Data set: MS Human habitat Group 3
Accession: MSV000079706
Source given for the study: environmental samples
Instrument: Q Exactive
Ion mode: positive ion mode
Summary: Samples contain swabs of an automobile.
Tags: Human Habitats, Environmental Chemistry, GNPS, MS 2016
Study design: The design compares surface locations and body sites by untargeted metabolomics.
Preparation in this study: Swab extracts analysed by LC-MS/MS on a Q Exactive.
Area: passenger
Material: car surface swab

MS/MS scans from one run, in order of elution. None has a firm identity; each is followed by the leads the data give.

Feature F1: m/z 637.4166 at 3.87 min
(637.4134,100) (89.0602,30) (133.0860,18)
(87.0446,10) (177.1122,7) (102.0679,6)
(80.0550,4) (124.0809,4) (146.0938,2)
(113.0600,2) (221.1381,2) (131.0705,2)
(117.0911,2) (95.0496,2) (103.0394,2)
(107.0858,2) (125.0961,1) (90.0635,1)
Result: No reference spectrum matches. Tentative formulas, best first: C32H61O12+ 0.44. By mass alone: 131.0705 C6H11O3+, 117.0911 C6H13O2+, 113.0600 C6H9O2+, 107.0858 C8H11+, 103.0394 C4H7O3+, 95.0496 C6H7O+, 89.0602 C4H9O2+, 87.0446 C4H7O2+. Possible markers: 89.0602 (polyethylene glycol unit).

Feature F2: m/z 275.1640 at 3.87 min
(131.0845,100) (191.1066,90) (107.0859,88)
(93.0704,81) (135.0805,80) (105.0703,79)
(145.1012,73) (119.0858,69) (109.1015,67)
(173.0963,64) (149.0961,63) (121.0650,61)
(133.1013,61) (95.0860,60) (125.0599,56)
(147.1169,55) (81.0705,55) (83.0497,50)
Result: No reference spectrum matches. No formula scored well. By mass alone: 147.1169 C11H15+, 145.1012 C11H13+, 135.0805 C9H11O+, 125.0599 C7H9O2+, 121.0650 C8H9O+, 119.0858 C9H11+, 109.1015 C8H13+, 107.0859 C8H11+, 105.0703 C8H9+, 95.0860 C7H11+, 93.0704 C7H9+, 83.0497 C5H7O+, 81.0705 C6H9+.

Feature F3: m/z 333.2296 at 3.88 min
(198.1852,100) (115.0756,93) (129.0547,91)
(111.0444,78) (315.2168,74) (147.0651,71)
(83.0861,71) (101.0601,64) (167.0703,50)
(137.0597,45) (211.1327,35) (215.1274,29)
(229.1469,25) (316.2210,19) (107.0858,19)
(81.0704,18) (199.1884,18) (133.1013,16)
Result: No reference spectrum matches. No formula scored well. By mass alone: 129.0547 C6H9O3+, 115.0756 C6H11O2+, 111.0444 C6H7O2+, 107.0858 C8H11+, 101.0601 C5H9O2+, 83.0861 C6H11+, 81.0704 C6H9+.

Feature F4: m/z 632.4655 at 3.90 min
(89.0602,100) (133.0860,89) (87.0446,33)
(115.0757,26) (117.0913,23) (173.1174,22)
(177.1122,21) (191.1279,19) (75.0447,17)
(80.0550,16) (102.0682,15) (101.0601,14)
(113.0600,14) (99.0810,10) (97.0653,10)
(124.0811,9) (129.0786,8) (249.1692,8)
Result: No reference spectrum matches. Tentative formulas, best first: C34H67NO7P+ 0.62. If right, neutral C34H66NO7P, [M+H]+. If C34H67NO7P+: assigned ions: 191.1279 C9H19O4+, 173.1174 C9H17O3+, 117.0913 C6H13O2+, 115.0757 C6H11O2+, 113.0600 C6H9O2+, 101.0601 C5H9O2+, 99.0810 C6H11O+, 97.0653 C6H9O+, 87.0446 C4H7O2+, 75.0447 C3H7O2+.

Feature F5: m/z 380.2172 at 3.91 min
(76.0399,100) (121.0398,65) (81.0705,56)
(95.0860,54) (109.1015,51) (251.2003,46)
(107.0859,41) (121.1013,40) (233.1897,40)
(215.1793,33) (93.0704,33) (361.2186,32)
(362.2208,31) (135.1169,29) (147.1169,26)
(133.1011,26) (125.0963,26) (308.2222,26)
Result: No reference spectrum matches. Tentative formulas, best first: C19H30N3O5+ 0.28. By mass alone: 147.1169 C11H15+, 135.1169 C10H15+, 125.0963 C8H13O+, 121.1013 C9H13+, 109.1015 C8H13+, 107.0859 C8H11+, 95.0860 C7H11+, 93.0704 C7H9+, 81.0705 C6H9+, 76.0399 C2H6NO2+.

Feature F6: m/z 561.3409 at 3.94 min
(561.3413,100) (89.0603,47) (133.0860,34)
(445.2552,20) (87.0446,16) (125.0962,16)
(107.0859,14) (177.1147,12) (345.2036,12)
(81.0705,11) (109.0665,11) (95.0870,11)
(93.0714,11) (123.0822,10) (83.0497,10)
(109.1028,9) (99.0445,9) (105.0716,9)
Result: Tentative composition C30H50NaO8+. A better scan would help confirm this. (p = 0.72).
Peaks:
  81.0705 = C6H9+
  83.0497 = C5H7O+
  87.0446 = C4H7O2+
  99.0445 = C5H7O2+
  107.0859 = C8H11+
  125.0962 = C8H13O+
  345.2036 = C19H30NaO4+
  445.2552 = C24H38NaO6+ (C6H12O2 lost)
  561.3413 = C30H50NaO8+ precursor

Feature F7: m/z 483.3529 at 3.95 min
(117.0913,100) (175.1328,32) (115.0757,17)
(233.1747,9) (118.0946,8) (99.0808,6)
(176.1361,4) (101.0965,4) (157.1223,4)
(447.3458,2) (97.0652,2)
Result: [M+H]+ of C24H50O9; best candidate, uncertain: PPG (8), CC(O)COC(C)COC(C)COC(C)COC(C)COC(C)COC(C)COC(C)CO. Likely class: Organooxygen compounds. (p = 0.63).
Candidates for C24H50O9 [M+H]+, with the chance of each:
  PPG (8), CC(O)COC(C)COC(C)COC(C)COC(C)COC(C)COC(C)COC(C)CO: 0.63
  CC(O)COC(C)COC(C)COC(C)COCC(C)OCC(C)OCC(C)OCC(C)O: 0.06
  OCCCOCCCOCCCOCCCOCCCOCCCOCCCOCCCO: 0.06
  something else: 0.25
Peaks:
  99.0808 = C6H11O+
  115.0757 = C6H11O2+
  117.0913 = C6H13O2+
  175.1328 = C9H19O3+
  233.1747 = C12H25O4+

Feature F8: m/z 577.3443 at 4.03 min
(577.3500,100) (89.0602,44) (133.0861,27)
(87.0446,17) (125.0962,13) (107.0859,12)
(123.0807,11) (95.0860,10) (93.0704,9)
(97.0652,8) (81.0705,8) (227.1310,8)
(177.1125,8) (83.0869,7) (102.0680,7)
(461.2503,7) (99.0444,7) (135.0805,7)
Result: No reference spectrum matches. Tentative formulas, best first: C26H49N4O10+ 0.10. By mass alone: 135.0805 C9H11O+, 125.0962 C8H13O+, 123.0807 C8H11O+, 107.0859 C8H11+, 99.0444 C5H7O2+, 97.0652 C6H9O+, 95.0860 C7H11+, 93.0704 C7H9+, 89.0602 C4H9O2+, 87.0446 C4H7O2+, 81.0705 C6H9+. Possible markers: 89.0602 (polyethylene glycol unit).

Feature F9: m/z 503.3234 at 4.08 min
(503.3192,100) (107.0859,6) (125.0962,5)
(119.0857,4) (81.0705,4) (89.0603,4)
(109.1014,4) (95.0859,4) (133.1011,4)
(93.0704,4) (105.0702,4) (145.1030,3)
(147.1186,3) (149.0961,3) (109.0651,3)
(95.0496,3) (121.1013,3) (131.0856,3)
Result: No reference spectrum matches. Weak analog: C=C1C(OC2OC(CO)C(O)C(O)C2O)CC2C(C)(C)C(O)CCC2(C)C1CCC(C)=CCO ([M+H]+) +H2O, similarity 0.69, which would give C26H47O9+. No formula scored well. By mass alone: 131.0856 C10H11+, 125.0962 C8H13O+, 121.1013 C9H13+, 119.0857 C9H11+, 109.1014 C8H13+, 109.0651 C7H9O+, 107.0859 C8H11+, 105.0702 C8H9+, 95.0859 C7H11+, 95.0496 C6H7O+, 93.0704 C7H9+, 89.0603 C4H9O2+, 81.0705 C6H9+. Possible markers: 89.0603 (polyethylene glycol unit).

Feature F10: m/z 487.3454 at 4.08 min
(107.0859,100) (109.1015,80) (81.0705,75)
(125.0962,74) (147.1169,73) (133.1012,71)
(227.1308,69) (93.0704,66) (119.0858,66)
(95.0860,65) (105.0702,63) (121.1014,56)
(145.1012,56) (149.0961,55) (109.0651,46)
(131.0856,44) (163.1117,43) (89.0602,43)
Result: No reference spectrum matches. No formula scored well. By mass alone: 147.1169 C11H15+, 145.1012 C11H13+, 131.0856 C10H11+, 125.0962 C8H13O+, 121.1014 C9H13+, 119.0858 C9H11+, 109.1015 C8H13+, 109.0651 C7H9O+, 107.0859 C8H11+, 105.0702 C8H9+, 95.0860 C7H11+, 93.0704 C7H9+, 89.0602 C4H9O2+, 81.0705 C6H9+. Possible markers: 89.0602 (polyethylene glycol unit).

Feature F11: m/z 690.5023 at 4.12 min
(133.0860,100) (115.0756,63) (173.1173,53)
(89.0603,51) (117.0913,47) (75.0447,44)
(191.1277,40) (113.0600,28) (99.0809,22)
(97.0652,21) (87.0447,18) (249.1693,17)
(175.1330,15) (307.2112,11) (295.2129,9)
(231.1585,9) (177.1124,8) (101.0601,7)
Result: Ion C33H72NO13+, likely [M+NH4]+ of C33H68O13; structure open. (p = 0.82).
Peaks:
  75.0447 = C3H7O2+
  87.0447 = C4H7O2+
  89.0603 = C4H9O2+
  97.0652 = C6H9O+
  99.0809 = C6H11O+
  101.0601 = C5H9O2+
  113.0600 = C6H9O2+
  115.0756 = C6H11O2+
  117.0913 = C6H13O2+
  173.1173 = C9H17O3+
  175.1330 = C9H19O3+
  177.1124 = C8H17O4+
  191.1277 = C9H19O4+
  231.1585 = C12H23O4+
  249.1693 = C12H25O5+
  295.2129 = C14H31O6+
  307.2112 = C15H31O6+

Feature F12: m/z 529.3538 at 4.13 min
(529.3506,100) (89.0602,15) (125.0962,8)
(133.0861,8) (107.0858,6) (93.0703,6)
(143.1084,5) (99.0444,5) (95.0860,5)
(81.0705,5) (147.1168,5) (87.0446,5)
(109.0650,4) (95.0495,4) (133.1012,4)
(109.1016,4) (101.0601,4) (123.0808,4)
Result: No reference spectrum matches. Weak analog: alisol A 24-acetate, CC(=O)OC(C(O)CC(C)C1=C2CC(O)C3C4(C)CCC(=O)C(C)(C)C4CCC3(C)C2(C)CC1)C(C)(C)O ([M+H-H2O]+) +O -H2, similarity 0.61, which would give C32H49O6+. Tentative formulas, best first: C29H53O6S+ 0.10. By mass alone: 147.1168 C11H15+, 125.0962 C8H13O+, 123.0808 C8H11O+, 109.1016 C8H13+, 109.0650 C7H9O+, 107.0858 C8H11+, 101.0601 C5H9O2+, 99.0444 C5H7O2+, 95.0860 C7H11+, 95.0495 C6H7O+, 93.0703 C7H9+, 89.0602 C4H9O2+, 87.0446 C4H7O2+, 81.0705 C6H9+. Possible markers: 89.0602 (polyethylene glycol unit).

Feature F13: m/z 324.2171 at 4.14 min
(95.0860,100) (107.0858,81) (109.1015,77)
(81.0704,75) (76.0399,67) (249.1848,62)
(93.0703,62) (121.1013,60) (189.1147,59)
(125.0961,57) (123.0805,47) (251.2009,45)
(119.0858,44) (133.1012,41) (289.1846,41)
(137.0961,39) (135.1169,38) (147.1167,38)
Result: Tentative composition C18H30NO4+. A better scan would help confirm this. (p = 0.89).
Peaks:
  76.0399 = C2H6NO2+
  81.0704 = C6H9+
  93.0703 = C7H9+
  95.0860 = C7H11+
  107.0858 = C8H11+
  109.1015 = C8H13+
  119.0858 = C9H11+
  121.1013 = C9H13+
  123.0805 = C8H11O+
  125.0961 = C8H13O+ (C10H17NO3 lost)
  135.1169 = C10H15+ (C8H15NO4 lost)
  137.0961 = C9H13O+ (C9H17NO3 lost)
  147.1167 = C11H15+ (C7H15NO4 lost)
  189.1147 = C12H15NO+•
  249.1848 = C16H25O2+ (C2H5NO2 lost)
  251.2009 = C16H27O2+ (C2H3NO2 lost)

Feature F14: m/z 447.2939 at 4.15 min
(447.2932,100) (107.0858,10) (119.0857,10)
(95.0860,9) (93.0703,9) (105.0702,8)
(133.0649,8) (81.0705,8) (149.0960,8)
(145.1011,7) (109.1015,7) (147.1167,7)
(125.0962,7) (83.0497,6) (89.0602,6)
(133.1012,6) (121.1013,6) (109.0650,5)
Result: Ion C21H44NaO8+, likely [M+Na]+ of C21H44O8; structure open. Another ion of the same compound would help confirm this. (p = 0.74).
Peaks:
  81.0705 = C6H9+
  83.0497 = C5H7O+
  89.0602 = C4H9O2+
  93.0703 = C7H9+
  95.0860 = C7H11+
  105.0702 = C8H9+
  107.0858 = C8H11+
  109.0650 = C7H9O+
  109.1015 = C8H13+
  119.0857 = C9H11+
  121.1013 = C9H13+
  125.0962 = C8H13O+
  133.0649 = C9H9O+
  145.1011 = C11H13+
  147.1167 = C11H15+
  149.0960 = C10H13O+
  447.2932 = C21H44NaO8+ precursor

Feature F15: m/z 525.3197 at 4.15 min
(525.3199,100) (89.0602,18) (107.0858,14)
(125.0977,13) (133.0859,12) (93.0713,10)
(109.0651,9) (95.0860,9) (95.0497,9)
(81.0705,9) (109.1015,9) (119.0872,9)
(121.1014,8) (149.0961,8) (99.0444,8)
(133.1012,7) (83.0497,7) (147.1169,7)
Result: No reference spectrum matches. No formula scored well. By mass alone: 147.1169 C11H15+, 121.1014 C9H13+, 109.1015 C8H13+, 109.0651 C7H9O+, 107.0858 C8H11+, 99.0444 C5H7O2+, 95.0860 C7H11+, 95.0497 C6H7O+, 89.0602 C4H9O2+, 83.0497 C5H7O+, 81.0705 C6H9+. Possible markers: 89.0602 (polyethylene glycol unit).

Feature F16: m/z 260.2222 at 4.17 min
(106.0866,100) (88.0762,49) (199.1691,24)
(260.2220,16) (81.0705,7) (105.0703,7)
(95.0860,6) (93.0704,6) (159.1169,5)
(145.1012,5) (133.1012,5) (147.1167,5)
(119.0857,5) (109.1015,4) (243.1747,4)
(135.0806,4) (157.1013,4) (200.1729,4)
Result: Likely N,N-bis(2-hydroxyethyl)decanamide, CCCCCCCCCC(=O)N(CCO)CCO (C14H29NO3, [M+H]+). Likely class: Fatty Acyls. (p = 0.72).
Candidates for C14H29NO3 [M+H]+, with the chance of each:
  N,N-bis(2-hydroxyethyl)decanamide, CCCCCCCCCC(=O)N(CCO)CCO: 0.72
  something else: 0.28
Peaks:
  81.0705 = C6H9+ (C8H21NO3 lost)
  88.0762 = C4H10NO+ (C10H20O2 lost)
  93.0704 = C7H9+ (C7H21NO3 lost)
  95.0860 = C7H11+ (C7H19NO3 lost)
  105.0703 = C8H9+ (C6H21NO3 lost)
  106.0866 = C4H12NO2+ from *N(CCO)CCO
  109.1015 = C8H13+ (C6H17NO3 lost)
  119.0857 = C9H11+ (C5H19NO3 lost)
  147.1167 = C11H15+ (C3H15NO3 lost)
  199.1691 = C12H23O2+ (C2H7NO lost)
  260.2220 = C14H30NO3+ precursor

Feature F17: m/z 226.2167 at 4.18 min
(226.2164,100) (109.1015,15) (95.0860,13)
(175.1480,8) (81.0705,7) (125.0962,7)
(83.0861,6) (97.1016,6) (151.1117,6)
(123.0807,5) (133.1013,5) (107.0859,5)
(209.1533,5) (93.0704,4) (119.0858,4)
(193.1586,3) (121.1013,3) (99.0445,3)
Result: Tentative composition C14H28NO+. The call may need more than this one scan. (p = 0.78).
Peaks:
  81.0705 = C6H9+ (C8H19NO lost)
  83.0861 = C6H11+ (C8H17NO lost)
  93.0704 = C7H9+ (C7H19NO lost)
  95.0860 = C7H11+ (C7H17NO lost)
  97.1016 = C7H13+ (C7H15NO lost)
  107.0859 = C8H11+ (C6H17NO lost)
  109.1015 = C8H13+ (C6H15NO lost)
  119.0858 = C9H11+ (C5H17NO lost)
  121.1013 = C9H13+ (C5H15NO lost)
  123.0807 = C8H11O+ (C6H17N lost)
  125.0962 = C8H13O+ (C6H15N lost)
  226.2164 = C14H28NO+ precursor

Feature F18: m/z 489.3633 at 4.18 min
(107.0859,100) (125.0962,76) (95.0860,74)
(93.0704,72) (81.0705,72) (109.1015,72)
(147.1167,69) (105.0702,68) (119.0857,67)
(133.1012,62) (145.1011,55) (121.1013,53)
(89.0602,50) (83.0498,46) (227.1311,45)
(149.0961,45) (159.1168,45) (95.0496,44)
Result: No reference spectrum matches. Tentative formulas, best first: C24H49N4O6+ 0.14. By mass alone: 159.1168 C12H15+, 147.1167 C11H15+, 145.1011 C11H13+, 125.0962 C8H13O+, 121.1013 C9H13+, 119.0857 C9H11+, 109.1015 C8H13+, 107.0859 C8H11+, 105.0702 C8H9+, 95.0860 C7H11+, 95.0496 C6H7O+, 93.0704 C7H9+, 89.0602 C4H9O2+, 83.0498 C5H7O+, 81.0705 C6H9+. Possible markers: 89.0602 (polyethylene glycol unit).

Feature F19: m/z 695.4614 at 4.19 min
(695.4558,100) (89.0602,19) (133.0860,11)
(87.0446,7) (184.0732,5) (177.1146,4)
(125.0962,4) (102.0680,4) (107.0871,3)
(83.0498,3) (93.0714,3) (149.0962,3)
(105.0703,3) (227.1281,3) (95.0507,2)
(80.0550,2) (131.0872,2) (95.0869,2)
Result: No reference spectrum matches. No formula scored well. By mass alone: 149.0962 C10H13O+, 125.0962 C8H13O+, 105.0703 C8H9+, 89.0602 C4H9O2+, 87.0446 C4H7O2+, 83.0498 C5H7O+. Possible markers: 89.0602 (polyethylene glycol unit).

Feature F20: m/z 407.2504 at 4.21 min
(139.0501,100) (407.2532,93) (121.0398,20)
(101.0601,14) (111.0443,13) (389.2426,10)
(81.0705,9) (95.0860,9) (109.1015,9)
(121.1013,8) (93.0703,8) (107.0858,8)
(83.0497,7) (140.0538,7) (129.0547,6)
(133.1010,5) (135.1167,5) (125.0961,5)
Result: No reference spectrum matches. No formula scored well. By mass alone: 139.0501 C6H7N2O2+, 135.1167 C10H15+, 129.0547 C6H9O3+, 125.0961 C8H13O+, 121.1013 C9H13+, 111.0443 C6H7O2+, 109.1015 C8H13+, 107.0858 C8H11+, 101.0601 C5H9O2+, 95.0860 C7H11+, 93.0703 C7H9+, 83.0497 C5H7O+, 81.0705 C6H9+.

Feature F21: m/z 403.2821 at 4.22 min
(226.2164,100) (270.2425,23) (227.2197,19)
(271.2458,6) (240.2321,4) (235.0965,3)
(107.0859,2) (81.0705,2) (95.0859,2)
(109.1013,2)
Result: Tentative composition C20H39N2O6+. Likely class: Carboxylic acids and derivatives. (p = 0.67).
Candidates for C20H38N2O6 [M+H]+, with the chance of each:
  CCCCCCCCCCCC(=O)N(CCO)CCN(CC(=O)O)CC(=O)O: 0.28
  CCCCCCCCCCCC(=O)NCCN(CCOCC(=O)O)CC(=O)O: 0.10
  something else: 0.62
Peaks:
  226.2164 = C14H28NO+ (C6H11NO5 lost)
  270.2425 = C16H32NO2+ (C4H7NO4 lost)

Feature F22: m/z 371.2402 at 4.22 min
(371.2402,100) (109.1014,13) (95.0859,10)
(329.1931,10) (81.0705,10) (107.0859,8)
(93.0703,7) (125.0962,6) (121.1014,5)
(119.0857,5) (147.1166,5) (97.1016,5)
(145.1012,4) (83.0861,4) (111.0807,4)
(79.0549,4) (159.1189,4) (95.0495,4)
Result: Tentative composition C18H36NaO6+. A better scan would help confirm this. (p = 0.87).
Peaks:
  79.0549 = C6H7+
  81.0705 = C6H9+
  83.0861 = C6H11+
  93.0703 = C7H9+
  95.0495 = C6H7O+
  95.0859 = C7H11+
  97.1016 = C7H13+
  107.0859 = C8H11+
  109.1014 = C8H13+
  111.0807 = C7H11O+
  119.0857 = C9H11+
  121.1014 = C9H13+
  125.0962 = C8H13O+
  145.1012 = C11H13+
  147.1166 = C11H15+
  329.1931 = C15H30NaO6+ (C3H6 lost)
  371.2402 = C18H36NaO6+ precursor

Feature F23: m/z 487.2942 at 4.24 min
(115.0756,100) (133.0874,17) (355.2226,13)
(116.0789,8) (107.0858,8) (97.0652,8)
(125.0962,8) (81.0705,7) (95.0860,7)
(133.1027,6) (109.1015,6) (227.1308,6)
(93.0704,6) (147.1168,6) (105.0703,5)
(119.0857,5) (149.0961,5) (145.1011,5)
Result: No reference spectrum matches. No formula scored well. By mass alone: 147.1168 C11H15+, 125.0962 C8H13O+, 119.0857 C9H11+, 115.0756 C6H11O2+, 109.1015 C8H13+, 107.0858 C8H11+, 105.0703 C8H9+, 97.0652 C6H9O+, 95.0860 C7H11+, 93.0704 C7H9+, 81.0705 C6H9+.

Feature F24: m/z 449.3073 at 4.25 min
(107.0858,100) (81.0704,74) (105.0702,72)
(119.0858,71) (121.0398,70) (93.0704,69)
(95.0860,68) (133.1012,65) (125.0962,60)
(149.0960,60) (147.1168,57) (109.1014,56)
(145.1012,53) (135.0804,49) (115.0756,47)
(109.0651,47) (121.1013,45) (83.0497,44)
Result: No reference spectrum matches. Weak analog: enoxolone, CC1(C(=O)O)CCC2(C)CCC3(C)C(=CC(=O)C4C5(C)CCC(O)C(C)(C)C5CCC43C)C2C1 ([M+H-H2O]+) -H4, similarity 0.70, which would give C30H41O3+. No formula scored well. By mass alone: 147.1168 C11H15+, 145.1012 C11H13+, 125.0962 C8H13O+, 121.1013 C9H13+, 119.0858 C9H11+, 115.0756 C6H11O2+, 109.1014 C8H13+, 109.0651 C7H9O+, 107.0858 C8H11+, 105.0702 C8H9+, 95.0860 C7H11+, 93.0704 C7H9+, 83.0497 C5H7O+, 81.0704 C6H9+.

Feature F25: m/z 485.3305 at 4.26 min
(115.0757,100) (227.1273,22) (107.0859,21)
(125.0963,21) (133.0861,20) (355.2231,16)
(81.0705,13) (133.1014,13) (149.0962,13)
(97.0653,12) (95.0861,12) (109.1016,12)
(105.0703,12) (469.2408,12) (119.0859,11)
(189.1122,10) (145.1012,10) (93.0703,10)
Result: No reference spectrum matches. Tentative formulas, best first: C23H49O10+ 0.20; C27H49O5S+ 0.12. By mass alone: 149.0962 C10H13O+, 145.1012 C11H13+, 125.0963 C8H13O+, 119.0859 C9H11+, 115.0757 C6H11O2+, 109.1016 C8H13+, 107.0859 C8H11+, 105.0703 C8H9+, 97.0653 C6H9O+, 95.0861 C7H11+, 93.0703 C7H9+, 81.0705 C6H9+.
